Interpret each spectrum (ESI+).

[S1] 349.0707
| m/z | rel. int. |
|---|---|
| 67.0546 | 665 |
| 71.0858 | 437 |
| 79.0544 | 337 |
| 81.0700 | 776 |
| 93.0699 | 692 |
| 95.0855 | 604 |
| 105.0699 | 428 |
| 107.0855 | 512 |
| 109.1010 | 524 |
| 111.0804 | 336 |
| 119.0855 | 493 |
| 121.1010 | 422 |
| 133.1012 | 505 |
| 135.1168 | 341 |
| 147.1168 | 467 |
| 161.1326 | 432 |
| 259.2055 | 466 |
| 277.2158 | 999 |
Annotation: Tentative composition C20H13O6+. This scan alone may not settle the call. Elutes at 255 s.

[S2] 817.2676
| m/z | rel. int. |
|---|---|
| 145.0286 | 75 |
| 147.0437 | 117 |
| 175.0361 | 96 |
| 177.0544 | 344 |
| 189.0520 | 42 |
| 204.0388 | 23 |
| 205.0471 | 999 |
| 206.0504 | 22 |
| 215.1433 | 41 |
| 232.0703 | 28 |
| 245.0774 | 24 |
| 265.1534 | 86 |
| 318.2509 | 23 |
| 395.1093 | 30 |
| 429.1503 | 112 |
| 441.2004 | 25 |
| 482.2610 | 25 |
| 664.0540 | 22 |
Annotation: Tentative composition C41H46NaO16+. (p = 0.61). Elutes at 257 s.
Peak formulas, by exact mass: 145.0286 C9H5O2+ | 147.0437 C9H7O2+ | 175.0361 C8H8NaO3+ | 177.0544 C10H9O3+ | 189.0520 C9H10NaO3+ | 205.0471 C9H10NaO4+ | 215.1433 C15H19O+ | 429.1503 C21H26NaO8+

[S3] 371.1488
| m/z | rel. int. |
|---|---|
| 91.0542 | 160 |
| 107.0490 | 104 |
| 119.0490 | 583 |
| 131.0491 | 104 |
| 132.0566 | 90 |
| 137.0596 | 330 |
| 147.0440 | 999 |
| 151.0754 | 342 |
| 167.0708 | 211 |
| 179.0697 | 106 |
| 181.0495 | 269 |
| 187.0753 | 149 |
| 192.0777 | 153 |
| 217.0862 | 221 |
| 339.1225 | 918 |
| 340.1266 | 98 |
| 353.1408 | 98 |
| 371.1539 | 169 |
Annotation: Tentative composition C21H23O6+. This spectrum alone may not be enough to confirm it. (p = 0.66). Elutes at 258 s.
Peak formulas, by exact mass: 91.0542 C7H7+ | 107.0490 C7H7O+ | 119.0490 C8H7O+ | 131.0491 C9H7O+ | 137.0596 C8H9O2+ | 147.0440 C9H7O2+ | 151.0754 C9H11O2+ | 167.0708 C9H11O3+ | 179.0697 C10H11O3+ loss of C11H12O3 | 181.0495 C9H9O4+ loss of C12H14O2 | 187.0753 C12H11O2+ loss of C9H12O4 | 192.0777 C11H12O3+• | 217.0862 C13H13O3+ loss of C8H10O3 | 339.1225 C20H19O5+ loss of CH4O

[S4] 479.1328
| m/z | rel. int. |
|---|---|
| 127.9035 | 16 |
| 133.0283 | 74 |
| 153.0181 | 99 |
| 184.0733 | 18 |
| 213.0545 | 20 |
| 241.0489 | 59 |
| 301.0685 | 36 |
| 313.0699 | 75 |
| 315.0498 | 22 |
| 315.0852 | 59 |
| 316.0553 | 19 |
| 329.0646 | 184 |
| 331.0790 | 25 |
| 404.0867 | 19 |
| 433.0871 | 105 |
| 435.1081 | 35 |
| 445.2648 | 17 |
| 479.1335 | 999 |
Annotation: C26H23O9+; most likely C26H22O9 as [M+H]+. No structure assigned. (p = 0.89). Elutes at 259 s.
Peak formulas, by exact mass: 133.0283 C8H5O2+ | 153.0181 C7H5O4+ | 184.0733 C9H12O4+• | 213.0545 C13H9O3+ | 241.0489 C14H9O4+ | 313.0699 C17H13O6+ loss of C9H10O3 | 315.0498 C16H11O7+ loss of C10H12O2 | 315.0852 C17H15O6+ loss of C9H8O3 | 329.0646 C17H13O7+ loss of C9H10O2 | 435.1081 C24H19O8+ loss of C2H4O | 479.1335 C26H23O9+ (precursor)

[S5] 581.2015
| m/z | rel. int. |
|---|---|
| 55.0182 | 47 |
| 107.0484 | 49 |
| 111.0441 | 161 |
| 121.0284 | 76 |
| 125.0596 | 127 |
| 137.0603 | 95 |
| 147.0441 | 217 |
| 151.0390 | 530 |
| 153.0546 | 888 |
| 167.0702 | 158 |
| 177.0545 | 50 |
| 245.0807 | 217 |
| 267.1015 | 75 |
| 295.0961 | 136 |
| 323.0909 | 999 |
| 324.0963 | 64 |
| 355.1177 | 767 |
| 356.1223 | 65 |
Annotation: Tentative composition C31H33O11+. (p = 0.79). Elutes at 260 s.
Peak formulas, by exact mass: 55.0182 C3H3O+ | 107.0484 C7H7O+ | 111.0441 C6H7O2+ | 121.0284 C7H5O2+ | 125.0596 C7H9O2+ | 137.0603 C8H9O2+ | 147.0441 C9H7O2+ | 151.0390 C8H7O3+ | 153.0546 C8H9O3+ | 167.0702 C9H11O3+ | 177.0545 C10H9O3+ | 245.0807 C14H13O4+ | 267.1015 C17H15O3+ | 295.0961 C18H15O4+ | 323.0909 C19H15O5+ | 355.1177 C20H19O6+

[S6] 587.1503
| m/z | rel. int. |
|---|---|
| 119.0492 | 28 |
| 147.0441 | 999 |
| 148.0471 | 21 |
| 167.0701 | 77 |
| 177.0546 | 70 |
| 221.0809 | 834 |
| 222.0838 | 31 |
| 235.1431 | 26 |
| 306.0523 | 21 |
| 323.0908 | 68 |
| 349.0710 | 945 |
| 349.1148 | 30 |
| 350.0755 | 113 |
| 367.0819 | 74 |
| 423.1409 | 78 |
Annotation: Formula candidates: C27H27N2O13+, score 0.18. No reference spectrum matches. Elutes at 260 s.

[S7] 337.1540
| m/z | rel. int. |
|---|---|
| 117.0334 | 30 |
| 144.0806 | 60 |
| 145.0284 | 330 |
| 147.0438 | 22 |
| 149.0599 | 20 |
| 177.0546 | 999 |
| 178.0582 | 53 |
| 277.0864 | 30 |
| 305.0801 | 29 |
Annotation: Likely COc1cc(C=CC(=O)NCCc2c[nH]c3ccccc23)ccc1O (C20H20N2O3, [M+H]+). (p = 0.76). Elutes at 261 s.
Peak formulas, by exact mass: 144.0806 C10H10N+ (piece *CCc1c[nH]c2ccccc12) | 145.0284 C9H5O2+ loss of C11H16N2O | 177.0546 C10H9O3+ feruloyl acylium
Structure candidates for C20H20N2O3 [M+H]+, most likely first: COc1cc(C=CC(=O)NCCc2c[nH]c3ccccc23)ccc1O 76% | something else 24%

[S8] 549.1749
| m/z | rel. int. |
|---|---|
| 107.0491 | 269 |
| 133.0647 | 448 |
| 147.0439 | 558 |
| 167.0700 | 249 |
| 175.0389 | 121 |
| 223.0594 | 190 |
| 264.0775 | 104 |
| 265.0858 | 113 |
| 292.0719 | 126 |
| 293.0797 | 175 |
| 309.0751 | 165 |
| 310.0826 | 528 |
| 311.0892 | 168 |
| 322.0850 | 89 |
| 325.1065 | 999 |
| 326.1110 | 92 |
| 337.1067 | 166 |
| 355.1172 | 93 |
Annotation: C30H29O10+; most likely C30H28O10 as [M+H]+. No structure assigned. (p = 0.86). Elutes at 263 s.
Peak formulas, by exact mass: 107.0491 C7H7O+ | 133.0647 C9H9O+ | 147.0439 C9H7O2+ | 167.0700 C9H11O3+ | 175.0389 C10H7O3+ | 223.0594 C11H11O5+ | 264.0775 C17H12O3+• | 265.0858 C17H13O3+ | 292.0719 C18H12O4+• | 293.0797 C18H13O4+ | 309.0751 C18H13O5+ | 310.0826 C18H14O5+• | 325.1065 C19H17O5+ | 337.1067 C20H17O5+ | 355.1172 C20H19O6+ loss of C10H10O4

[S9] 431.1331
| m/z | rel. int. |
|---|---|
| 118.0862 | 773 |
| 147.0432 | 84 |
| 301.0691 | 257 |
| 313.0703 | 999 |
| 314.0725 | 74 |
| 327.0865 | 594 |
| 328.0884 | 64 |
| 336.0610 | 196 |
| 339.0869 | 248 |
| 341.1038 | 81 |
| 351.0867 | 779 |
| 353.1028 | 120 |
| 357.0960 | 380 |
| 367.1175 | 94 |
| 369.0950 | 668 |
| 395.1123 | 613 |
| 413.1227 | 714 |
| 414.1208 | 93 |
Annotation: [M+H]+ of C22H22O9; a weak lead is Torosaflavone B, COc1ccc(-c2cc(=O)c3c(O)c(C4CC(O)C(O)C(C)O4)c(O)cc3o2)cc1O or something close to it. Class: Flavonoids. (p = 0.51). Elutes at 264 s.
Peak formulas, by exact mass: 147.0432 C9H7O2+ | 313.0703 C17H13O6+ loss of C5H10O3 | 327.0865 C18H15O6+ loss of C4H8O3 | 339.0869 C19H15O6+ loss of C3H8O3 | 351.0867 C20H15O6+ loss of C2H8O3 | 353.1028 C20H17O6+ loss of C2H6O3 | 357.0960 C19H17O7+ loss of C3H6O2 | 367.1175 C21H19O6+ loss of CH2O2 + H2O | 395.1123 C22H19O7+ loss of 2 H2O | 413.1227 C22H21O8+ loss of H2O
Structure candidates for C22H22O9 [M+H]+, most likely first: Alternanthin, COc1cc(-c2cc(=O)c3c(O)c(C4CC(O)C(O)C(C)O4)c(O)cc3o2)ccc1O 16% | Torosaflavone B, COc1ccc(-c2cc(=O)c3c(O)c(C4CC(O)C(O)C(C)O4)c(O)cc3o2)cc1O 6% | something else 78%

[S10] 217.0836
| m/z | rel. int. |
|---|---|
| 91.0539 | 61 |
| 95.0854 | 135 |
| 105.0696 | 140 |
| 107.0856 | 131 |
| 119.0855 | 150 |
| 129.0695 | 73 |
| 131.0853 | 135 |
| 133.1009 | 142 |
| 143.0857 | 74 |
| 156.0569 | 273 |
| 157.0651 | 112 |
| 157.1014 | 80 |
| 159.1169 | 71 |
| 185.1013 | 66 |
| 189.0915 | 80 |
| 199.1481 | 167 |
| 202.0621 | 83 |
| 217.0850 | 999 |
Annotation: Small ions: 133.1009 C10H13+, 131.0853 C10H11+, 129.0695 C10H9+, 119.0855 C9H11+, 107.0856 C8H11+, 105.0696 C8H9+, 95.0854 C7H11+, 91.0539 C7H7+. Often a marker: 91.0539 (benzyl or tropylium); isomers are possible. No confident formula. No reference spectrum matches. Elutes at 264 s.

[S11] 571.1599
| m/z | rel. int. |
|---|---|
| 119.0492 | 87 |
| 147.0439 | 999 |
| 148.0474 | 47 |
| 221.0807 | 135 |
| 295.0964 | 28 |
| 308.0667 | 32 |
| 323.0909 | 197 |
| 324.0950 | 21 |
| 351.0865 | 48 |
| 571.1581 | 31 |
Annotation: Tentative composition C32H27O10+. (p = 0.79). Elutes at 267 s.
Peak formulas, by exact mass: 119.0492 C8H7O+ | 147.0439 C9H7O2+ | 221.0807 C12H13O4+ | 323.0909 C19H15O5+ | 351.0865 C20H15O6+ | 571.1581 C32H27O10+ (precursor)

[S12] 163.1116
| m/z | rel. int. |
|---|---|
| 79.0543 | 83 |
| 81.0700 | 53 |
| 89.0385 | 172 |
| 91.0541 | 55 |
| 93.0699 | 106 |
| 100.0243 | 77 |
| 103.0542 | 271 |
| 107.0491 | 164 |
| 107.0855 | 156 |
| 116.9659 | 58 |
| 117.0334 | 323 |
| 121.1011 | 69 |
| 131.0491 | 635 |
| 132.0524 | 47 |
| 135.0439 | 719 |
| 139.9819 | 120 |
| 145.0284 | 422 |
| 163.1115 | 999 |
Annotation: Ion formula C11H15O+; adduct and structure open. This scan alone may not settle the call. Elutes at 267 s.

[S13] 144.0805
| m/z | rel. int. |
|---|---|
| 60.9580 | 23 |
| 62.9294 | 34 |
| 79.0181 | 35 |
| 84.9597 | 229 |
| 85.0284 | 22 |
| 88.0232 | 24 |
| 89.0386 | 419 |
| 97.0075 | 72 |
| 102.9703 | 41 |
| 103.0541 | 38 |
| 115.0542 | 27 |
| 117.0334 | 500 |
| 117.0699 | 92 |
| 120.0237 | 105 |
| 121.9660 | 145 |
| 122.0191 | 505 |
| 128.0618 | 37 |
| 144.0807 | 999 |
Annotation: Tentative composition C10H10N+. Elutes at 269 s.

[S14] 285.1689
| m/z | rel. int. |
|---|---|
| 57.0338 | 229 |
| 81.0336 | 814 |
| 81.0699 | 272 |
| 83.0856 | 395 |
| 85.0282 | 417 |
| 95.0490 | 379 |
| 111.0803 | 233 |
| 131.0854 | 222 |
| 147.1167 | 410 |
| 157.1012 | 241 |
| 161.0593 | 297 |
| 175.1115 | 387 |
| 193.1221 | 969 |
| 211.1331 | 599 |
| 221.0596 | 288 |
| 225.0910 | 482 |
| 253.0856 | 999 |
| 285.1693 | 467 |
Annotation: Ion formula C15H25O5+; adduct and structure open. (p = 1.00). Elutes at 269 s.
Peak formulas, by exact mass: 57.0338 C3H5O+ | 81.0336 C5H5O+ | 81.0699 C6H9+ | 83.0856 C6H11+ | 85.0282 C4H5O2+ | 95.0490 C6H7O+ loss of C9H18O4 | 111.0803 C7H11O+ loss of C8H14O4 | 131.0854 C10H11+ loss of C5H14O5 | 147.1167 C11H15+ loss of C4H10O5 | 157.1012 C12H13+ loss of C3H12O5 | 175.1115 C12H15O+ loss of C3H10O4 | 193.1221 C12H17O2+ loss of C3H8O3 | 211.1331 C12H19O3+ loss of C3H6O2 | 285.1693 C15H25O5+ (precursor)
Structure candidates for C15H24O5 [M+H]+, most likely first: O=C(CCCCCCCc1ccco1)OCC(O)CO (in silico) 11% | CCC=CCC1C(=O)CCC1CC(=O)OCC(O)CO 10% | something else 79%

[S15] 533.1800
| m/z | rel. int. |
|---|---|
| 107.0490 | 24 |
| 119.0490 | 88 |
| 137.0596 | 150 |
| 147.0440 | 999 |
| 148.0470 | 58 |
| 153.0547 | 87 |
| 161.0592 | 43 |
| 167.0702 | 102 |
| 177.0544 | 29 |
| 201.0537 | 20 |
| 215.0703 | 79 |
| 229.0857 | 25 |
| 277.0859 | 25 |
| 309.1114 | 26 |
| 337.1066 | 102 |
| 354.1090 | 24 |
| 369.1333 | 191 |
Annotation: C30H29O9+; most likely C30H28O9 as [M+H]+. No structure assigned. (p = 0.78). Elutes at 271 s.
Peak formulas, by exact mass: 119.0490 C8H7O+ | 137.0596 C8H9O2+ | 147.0440 C9H7O2+ | 153.0547 C8H9O3+ | 161.0592 C10H9O2+ | 167.0702 C9H11O3+ | 215.0703 C13H11O3+ | 337.1066 C20H17O5+ loss of C10H12O4 | 369.1333 C21H21O6+ loss of C9H8O3

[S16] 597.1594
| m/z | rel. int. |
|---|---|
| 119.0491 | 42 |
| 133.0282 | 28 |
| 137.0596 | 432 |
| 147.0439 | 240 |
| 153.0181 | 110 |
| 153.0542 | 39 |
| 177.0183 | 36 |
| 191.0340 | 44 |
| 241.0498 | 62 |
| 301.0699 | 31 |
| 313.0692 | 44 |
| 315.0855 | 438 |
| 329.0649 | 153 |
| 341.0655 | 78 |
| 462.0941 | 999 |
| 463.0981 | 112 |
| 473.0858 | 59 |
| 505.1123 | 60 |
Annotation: Tentative composition C30H29O13+. (p = 0.64). Elutes at 272 s.
Peak formulas, by exact mass: 119.0491 C8H7O+ | 137.0596 C8H9O2+ | 147.0439 C9H7O2+ | 153.0181 C7H5O4+ | 191.0340 C10H7O4+ | 241.0498 C14H9O4+ | 315.0855 C17H15O6+ | 329.0649 C17H13O7+ | 341.0655 C18H13O7+ | 462.0941 C25H18O9+• | 505.1123 C27H21O10+ loss of C3H8O3

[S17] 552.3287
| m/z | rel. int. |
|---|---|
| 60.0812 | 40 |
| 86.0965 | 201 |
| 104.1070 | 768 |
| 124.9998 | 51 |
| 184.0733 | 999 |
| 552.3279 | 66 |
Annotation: A weak lead: LPC 18:2;O2, C26H50NO9P, [M+H]+. (p = 0.91). Elutes at 272 s.
Peak formulas, by exact mass: 86.0965 C5H12N+ | 104.1070 C5H14NO+ | 124.9998 C2H6O4P+ | 184.0733 C5H15NO4P+ | 552.3279 C26H51NO9P+ (precursor)

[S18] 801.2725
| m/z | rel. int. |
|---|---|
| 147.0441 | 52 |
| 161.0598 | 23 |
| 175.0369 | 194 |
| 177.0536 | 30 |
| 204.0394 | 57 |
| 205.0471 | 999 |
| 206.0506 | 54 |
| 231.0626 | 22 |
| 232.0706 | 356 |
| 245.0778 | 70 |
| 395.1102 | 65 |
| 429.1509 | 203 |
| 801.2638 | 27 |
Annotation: Tentative composition C41H46NaO15+. (p = 0.65). Elutes at 273 s.
Peak formulas, by exact mass: 147.0441 C9H7O2+ | 175.0369 C8H8NaO3+ | 205.0471 C9H10NaO4+ | 232.0706 C11H13NaO4+• | 245.0778 C12H14NaO4+ | 395.1102 C20H20NaO7+ | 429.1509 C21H26NaO8+ | 801.2638 C41H46NaO15+ (precursor)

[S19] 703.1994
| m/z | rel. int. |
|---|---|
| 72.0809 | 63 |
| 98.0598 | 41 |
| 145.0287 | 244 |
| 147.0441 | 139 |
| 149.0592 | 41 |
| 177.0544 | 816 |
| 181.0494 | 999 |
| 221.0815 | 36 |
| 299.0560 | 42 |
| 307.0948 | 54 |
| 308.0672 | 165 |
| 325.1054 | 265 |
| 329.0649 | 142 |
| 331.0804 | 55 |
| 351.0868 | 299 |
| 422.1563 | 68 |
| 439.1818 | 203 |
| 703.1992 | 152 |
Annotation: Small ions: 72.0809 C4H10N+. Formula candidates: C29H39N2O16S+, score 0.15. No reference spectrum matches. Elutes at 273 s.

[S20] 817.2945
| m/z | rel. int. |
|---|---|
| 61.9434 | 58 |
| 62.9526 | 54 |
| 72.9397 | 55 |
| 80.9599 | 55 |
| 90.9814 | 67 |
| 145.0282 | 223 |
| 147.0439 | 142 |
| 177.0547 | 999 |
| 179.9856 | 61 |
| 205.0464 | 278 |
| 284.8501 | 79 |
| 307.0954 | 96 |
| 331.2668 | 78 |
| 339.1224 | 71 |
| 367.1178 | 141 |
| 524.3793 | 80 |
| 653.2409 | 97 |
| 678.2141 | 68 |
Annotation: Tentative composition C44H46N2NaO12+. Another ion of the same compound would help confirm this. (p = 0.69). Elutes at 274 s.
Peak formulas, by exact mass: 145.0282 C9H5O2+ | 147.0439 C9H7O2+ | 177.0547 C10H9O3+ | 307.0954 C19H15O4+ | 339.1224 C20H19O5+ | 367.1178 C21H19O6+ | 678.2141 C42H32NO8+ loss of C2H14NNaO4

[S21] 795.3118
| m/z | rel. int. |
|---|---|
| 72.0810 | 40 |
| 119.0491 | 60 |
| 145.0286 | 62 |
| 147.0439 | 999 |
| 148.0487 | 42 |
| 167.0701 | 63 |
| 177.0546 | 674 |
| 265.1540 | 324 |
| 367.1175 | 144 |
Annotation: Tentative composition C44H47N2O12+. (p = 0.70). Elutes at 275 s.
Peak formulas, by exact mass: 72.0810 C4H10N+ | 119.0491 C8H7O+ | 145.0286 C9H5O2+ | 147.0439 C9H7O2+ | 167.0701 C9H11O3+ | 177.0546 C10H9O3+ | 265.1540 C14H21N2O3+ | 367.1175 C21H19O6+

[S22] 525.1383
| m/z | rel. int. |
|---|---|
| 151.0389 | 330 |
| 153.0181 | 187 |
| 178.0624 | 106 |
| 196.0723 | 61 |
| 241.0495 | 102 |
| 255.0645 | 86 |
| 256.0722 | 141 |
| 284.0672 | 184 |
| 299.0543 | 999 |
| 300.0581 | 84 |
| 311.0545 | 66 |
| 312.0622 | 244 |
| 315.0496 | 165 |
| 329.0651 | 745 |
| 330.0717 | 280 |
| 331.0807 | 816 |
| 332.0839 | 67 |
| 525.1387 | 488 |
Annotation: C27H25O11+; most likely C27H24O11 as [M+H]+. No structure assigned. (p = 0.81). Elutes at 275 s.
Peak formulas, by exact mass: 151.0389 C8H7O3+ | 153.0181 C7H5O4+ | 178.0624 C10H10O3+• | 241.0495 C14H9O4+ | 255.0645 C15H11O4+ | 256.0722 C15H12O4+• | 284.0672 C16H12O5+• | 299.0543 C16H11O6+ | 311.0545 C17H11O6+ | 312.0622 C17H12O6+• | 315.0496 C16H11O7+ | 329.0651 C17H13O7+ loss of C10H12O4 | 331.0807 C17H15O7+ loss of C10H10O4 | 525.1387 C27H25O11+ (precursor)
Structure candidates for C27H24O11 [M+H]+, most likely first: COc1cc(C(=O)C(CO)Oc2c(OC)cc(-c3cc(=O)c4c(O)cc(O)cc4o3)cc2OC)ccc1O (in silico) 20% | something else 80%

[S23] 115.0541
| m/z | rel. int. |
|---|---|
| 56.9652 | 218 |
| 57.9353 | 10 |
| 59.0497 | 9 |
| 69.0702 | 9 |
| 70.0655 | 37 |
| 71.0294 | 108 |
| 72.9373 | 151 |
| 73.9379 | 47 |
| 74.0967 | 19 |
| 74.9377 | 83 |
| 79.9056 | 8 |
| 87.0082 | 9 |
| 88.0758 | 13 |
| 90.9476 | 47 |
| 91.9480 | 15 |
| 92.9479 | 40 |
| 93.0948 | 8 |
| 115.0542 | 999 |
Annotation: No confident formula. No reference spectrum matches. Elutes at 276 s.

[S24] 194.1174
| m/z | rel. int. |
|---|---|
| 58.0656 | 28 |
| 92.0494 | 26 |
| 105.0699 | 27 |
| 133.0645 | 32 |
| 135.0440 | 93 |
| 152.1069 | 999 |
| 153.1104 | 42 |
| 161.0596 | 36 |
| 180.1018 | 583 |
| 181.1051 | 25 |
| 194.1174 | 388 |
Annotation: Tentatively fusaric acid methyl ester, CCCCc1ccc(C(=O)OC)nc1 (C11H15NO2, [M+H]+). (p = 0.54). Elutes at 277 s.
Peak formulas, by exact mass: 135.0440 C8H7O2+ loss of C3H9N | 152.1069 C9H14NO+ loss of C2H2O | 180.1018 C10H14NO2+ loss of CH2 | 194.1174 C11H16NO2+ (precursor)
Structure candidates for C11H15NO2 [M+H]+, most likely first: fusaric acid methyl ester, CCCCc1ccc(C(=O)OC)nc1 54% | something else 46%

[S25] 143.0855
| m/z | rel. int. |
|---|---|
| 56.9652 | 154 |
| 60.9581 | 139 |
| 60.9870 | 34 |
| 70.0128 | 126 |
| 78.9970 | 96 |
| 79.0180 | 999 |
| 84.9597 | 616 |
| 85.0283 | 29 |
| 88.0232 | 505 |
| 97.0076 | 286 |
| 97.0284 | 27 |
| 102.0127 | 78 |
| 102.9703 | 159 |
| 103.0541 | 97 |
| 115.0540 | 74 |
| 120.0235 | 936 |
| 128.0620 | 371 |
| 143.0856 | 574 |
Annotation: Ion formula C11H11+; adduct and structure open. Possibly formed in the source. Much of the strong signal is not assigned to this ion. Elutes at 277 s.

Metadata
Source given for the study: C57BL/6N
Mass spectrometer: Q Exactive
Study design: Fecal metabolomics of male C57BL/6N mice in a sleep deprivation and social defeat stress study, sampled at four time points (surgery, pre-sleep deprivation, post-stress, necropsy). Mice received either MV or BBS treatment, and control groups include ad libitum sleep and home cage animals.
This injection: extract: methanol-water (1:1); material: rodent bedding; latitude and longitude as deposited: 42.06 N, 87.67 W; method: C18 reverse phase, positive mode, Q Exactive; time: post stress
Data set: ONR Primary - Stool
Tags: sleep, GNPS, ONR, Stool, Metabolomics
Repository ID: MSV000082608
